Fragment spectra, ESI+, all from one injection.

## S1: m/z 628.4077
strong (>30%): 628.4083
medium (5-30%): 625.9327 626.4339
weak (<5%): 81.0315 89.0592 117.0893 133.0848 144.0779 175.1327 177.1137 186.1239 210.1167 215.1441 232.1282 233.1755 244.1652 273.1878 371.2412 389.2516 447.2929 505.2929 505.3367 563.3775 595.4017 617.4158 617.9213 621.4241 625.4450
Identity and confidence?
Best ion formula, uncertain: C30H62NO10S+. A better scan would help confirm this. Elutes at 7.4 min.

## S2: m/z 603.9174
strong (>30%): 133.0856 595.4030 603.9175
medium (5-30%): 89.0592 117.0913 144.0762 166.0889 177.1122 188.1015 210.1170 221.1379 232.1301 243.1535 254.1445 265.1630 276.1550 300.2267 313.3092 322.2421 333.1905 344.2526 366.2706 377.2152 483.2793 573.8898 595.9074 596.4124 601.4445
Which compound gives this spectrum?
Small ions: 144.0762 C5H10N3O2+, 133.0856 C6H13O3+, 117.0913 C6H13O2+, 89.0592 C4H9O2+. Often a marker: 133.0856 (polyethylene glycol unit), 89.0592 (polyethylene glycol unit); isomers are possible. Elutes at 7.4 min.

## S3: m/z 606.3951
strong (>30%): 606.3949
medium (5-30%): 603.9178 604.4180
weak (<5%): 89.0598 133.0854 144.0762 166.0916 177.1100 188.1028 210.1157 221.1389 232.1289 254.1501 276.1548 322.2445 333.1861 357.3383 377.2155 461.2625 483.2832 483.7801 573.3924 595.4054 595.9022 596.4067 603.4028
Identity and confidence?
Small ions: 144.0762 C5H10N3O2+, 133.0854 C6H13O3+, 89.0598 C4H9O2+. Often a marker: 133.0854 (polyethylene glycol unit), 89.0598 (polyethylene glycol unit); isomers are possible. Elutes at 7.4 min.

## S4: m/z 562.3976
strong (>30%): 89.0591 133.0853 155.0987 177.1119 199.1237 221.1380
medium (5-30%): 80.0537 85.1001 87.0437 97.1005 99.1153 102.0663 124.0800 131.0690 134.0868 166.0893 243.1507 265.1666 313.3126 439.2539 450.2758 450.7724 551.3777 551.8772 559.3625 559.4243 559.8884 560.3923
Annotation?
Best ion formula, uncertain: C29H56NO9+. This spectrum alone may not be enough to confirm it. Estimated probability 0.54. Elutes at 7.4 min.
Peak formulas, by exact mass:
265.1666 C15H23NO3+•
221.1380 C10H21O5+
177.1119 C8H17O4+
133.0853 C6H13O3+
131.0690 C6H11O3+
97.1005 C7H13+
89.0591 C4H9O2+
87.0437 C4H7O2+
85.1001 C6H13+

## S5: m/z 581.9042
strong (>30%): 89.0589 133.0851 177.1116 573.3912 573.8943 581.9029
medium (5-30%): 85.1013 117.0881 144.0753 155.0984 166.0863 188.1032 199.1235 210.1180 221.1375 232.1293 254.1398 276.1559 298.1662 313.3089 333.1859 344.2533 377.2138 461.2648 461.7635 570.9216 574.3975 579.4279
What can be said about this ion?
Small ions: 166.0863 C9H12NO2+, 89.0589 C4H9O2+, 85.1013 C6H13+. Often a marker: 89.0589 (polyethylene glycol unit); isomers are possible. Elutes at 7.4 min.

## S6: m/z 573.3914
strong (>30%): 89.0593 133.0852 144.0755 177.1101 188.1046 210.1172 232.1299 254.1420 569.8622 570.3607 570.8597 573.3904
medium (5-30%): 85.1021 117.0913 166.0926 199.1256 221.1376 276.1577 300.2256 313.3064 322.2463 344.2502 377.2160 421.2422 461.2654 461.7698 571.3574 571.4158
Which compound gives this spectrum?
Small ions: 117.0913 C6H13O2+, 89.0593 C4H9O2+. Often a marker: 89.0593 (polyethylene glycol unit); isomers are possible. Elutes at 7.5 min.

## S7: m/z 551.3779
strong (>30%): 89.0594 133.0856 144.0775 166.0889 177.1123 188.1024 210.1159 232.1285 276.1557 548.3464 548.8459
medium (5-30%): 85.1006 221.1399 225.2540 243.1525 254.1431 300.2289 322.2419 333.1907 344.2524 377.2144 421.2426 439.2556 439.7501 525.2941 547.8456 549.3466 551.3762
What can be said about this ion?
Small ions: 133.0856 C6H13O3+, 89.0594 C4H9O2+, 85.1006 C6H13+. Often a marker: 133.0856 (polyethylene glycol unit), 89.0594 (polyethylene glycol unit); isomers are possible. Elutes at 7.5 min.

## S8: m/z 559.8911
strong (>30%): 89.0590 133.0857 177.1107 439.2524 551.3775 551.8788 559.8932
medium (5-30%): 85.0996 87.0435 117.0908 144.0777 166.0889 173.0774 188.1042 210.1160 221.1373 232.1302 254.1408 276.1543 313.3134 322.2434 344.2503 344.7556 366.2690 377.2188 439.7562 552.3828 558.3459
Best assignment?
Small ions: 133.0857 C6H13O3+, 117.0908 C6H13O2+, 89.0590 C4H9O2+, 87.0435 C4H7O2+. Often a marker: 133.0857 (polyethylene glycol unit), 89.0590 (polyethylene glycol unit); isomers are possible. Elutes at 7.5 min.

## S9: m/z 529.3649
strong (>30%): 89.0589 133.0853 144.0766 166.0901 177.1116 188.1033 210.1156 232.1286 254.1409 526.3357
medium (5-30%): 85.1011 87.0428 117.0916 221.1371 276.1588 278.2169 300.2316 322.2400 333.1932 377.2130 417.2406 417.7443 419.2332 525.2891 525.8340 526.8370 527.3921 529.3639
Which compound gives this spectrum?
Small ions: 133.0853 C6H13O3+, 89.0589 C4H9O2+, 85.1011 C6H13+. Often a marker: 133.0853 (polyethylene glycol unit), 89.0589 (polyethylene glycol unit); isomers are possible. Elutes at 7.5 min.

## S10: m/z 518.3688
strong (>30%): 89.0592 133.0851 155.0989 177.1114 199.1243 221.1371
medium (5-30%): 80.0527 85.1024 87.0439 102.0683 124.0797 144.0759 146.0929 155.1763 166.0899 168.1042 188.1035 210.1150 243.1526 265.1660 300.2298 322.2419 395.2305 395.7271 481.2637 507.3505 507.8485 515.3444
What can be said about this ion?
Best ion formula, uncertain: C27H52NO8+. This spectrum alone may not be enough to confirm it. Estimated probability 0.52. Elutes at 7.5 min.
Peak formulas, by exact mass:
87.0439 C4H7O2+

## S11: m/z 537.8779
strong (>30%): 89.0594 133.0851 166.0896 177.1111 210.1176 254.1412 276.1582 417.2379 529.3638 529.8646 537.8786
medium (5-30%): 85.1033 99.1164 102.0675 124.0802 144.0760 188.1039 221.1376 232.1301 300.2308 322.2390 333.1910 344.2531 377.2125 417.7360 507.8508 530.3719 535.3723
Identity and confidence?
Small ions: 144.0760 C5H10N3O2+, 99.1164 C7H15+, 89.0594 C4H9O2+. Often a marker: 89.0594 (polyethylene glycol unit); isomers are possible. Elutes at 7.5 min.

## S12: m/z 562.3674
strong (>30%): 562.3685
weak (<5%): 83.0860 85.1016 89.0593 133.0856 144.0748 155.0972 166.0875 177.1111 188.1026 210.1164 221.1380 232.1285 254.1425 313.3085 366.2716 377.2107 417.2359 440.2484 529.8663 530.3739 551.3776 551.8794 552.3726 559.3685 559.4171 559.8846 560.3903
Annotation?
Small ions: 133.0856 C6H13O3+, 89.0593 C4H9O2+, 85.1016 C6H13+, 83.0860 C6H11+. Often a marker: 133.0856 (polyethylene glycol unit), 89.0593 (polyethylene glycol unit); isomers are possible. Elutes at 7.5 min.

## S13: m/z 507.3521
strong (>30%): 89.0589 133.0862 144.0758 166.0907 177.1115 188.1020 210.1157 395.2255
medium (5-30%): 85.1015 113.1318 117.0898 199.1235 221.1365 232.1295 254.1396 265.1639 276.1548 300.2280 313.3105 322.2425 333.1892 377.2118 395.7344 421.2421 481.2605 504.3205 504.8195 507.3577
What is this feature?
Small ions: 144.0758 C5H10N3O2+, 133.0862 C6H13O3+, 113.1318 C8H17+, 89.0589 C4H9O2+, 85.1015 C6H13+. Often a marker: 133.0862 (polyethylene glycol unit), 89.0589 (polyethylene glycol unit); isomers are possible. Elutes at 7.5 min.

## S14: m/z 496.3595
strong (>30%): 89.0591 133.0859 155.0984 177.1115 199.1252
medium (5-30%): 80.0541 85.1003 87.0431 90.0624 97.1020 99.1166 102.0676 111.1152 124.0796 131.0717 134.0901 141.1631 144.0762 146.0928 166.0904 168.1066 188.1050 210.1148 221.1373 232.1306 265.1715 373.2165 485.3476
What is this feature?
Small ions: 144.0762 C5H10N3O2+, 141.1631 C10H21+, 133.0859 C6H13O3+, 99.1166 C7H15+, 89.0591 C4H9O2+, 87.0431 C4H7O2+, 85.1003 C6H13+. Often a marker: 133.0859 (polyethylene glycol unit), 89.0591 (polyethylene glycol unit); isomers are possible. Elutes at 7.5 min.

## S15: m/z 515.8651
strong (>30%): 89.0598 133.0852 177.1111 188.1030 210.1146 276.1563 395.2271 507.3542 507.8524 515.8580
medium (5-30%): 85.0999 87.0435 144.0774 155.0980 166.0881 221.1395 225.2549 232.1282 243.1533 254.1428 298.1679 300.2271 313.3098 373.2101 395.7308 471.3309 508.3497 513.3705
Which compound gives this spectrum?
Small ions: 89.0598 C4H9O2+, 87.0435 C4H7O2+. Often a marker: 89.0598 (polyethylene glycol unit); isomers are possible. Elutes at 7.5 min.

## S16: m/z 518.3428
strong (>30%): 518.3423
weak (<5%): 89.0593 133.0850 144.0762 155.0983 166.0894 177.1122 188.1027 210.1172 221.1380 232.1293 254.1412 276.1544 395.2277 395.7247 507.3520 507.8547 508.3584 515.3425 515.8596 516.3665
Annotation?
Small ions: 144.0762 C5H10N3O2+, 89.0593 C4H9O2+. Often a marker: 89.0593 (polyethylene glycol unit); isomers are possible. Elutes at 7.5 min.

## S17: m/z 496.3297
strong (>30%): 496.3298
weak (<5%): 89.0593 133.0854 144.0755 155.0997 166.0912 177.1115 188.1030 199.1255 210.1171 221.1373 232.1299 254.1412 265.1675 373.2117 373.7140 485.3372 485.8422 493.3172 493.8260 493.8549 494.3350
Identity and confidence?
Small ions: 144.0755 C5H10N3O2+, 133.0854 C6H13O3+, 89.0593 C4H9O2+. Often a marker: 133.0854 (polyethylene glycol unit), 89.0593 (polyethylene glycol unit); isomers are possible. Elutes at 7.5 min.

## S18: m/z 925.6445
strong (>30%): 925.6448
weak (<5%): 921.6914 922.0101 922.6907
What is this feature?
Best ion formula, uncertain: C46H94NaO16+. This ion alone may not settle the call. Elutes at 7.5 min.

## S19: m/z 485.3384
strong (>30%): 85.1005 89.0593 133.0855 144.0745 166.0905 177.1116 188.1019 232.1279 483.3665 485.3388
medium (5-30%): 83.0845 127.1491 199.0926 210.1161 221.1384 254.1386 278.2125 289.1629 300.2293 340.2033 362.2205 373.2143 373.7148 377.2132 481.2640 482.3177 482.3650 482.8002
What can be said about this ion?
Small ions: 133.0855 C6H13O3+, 89.0593 C4H9O2+, 85.1005 C6H13+, 83.0845 C6H11+. Often a marker: 133.0855 (polyethylene glycol unit), 89.0593 (polyethylene glycol unit); isomers are possible. Elutes at 7.5 min.
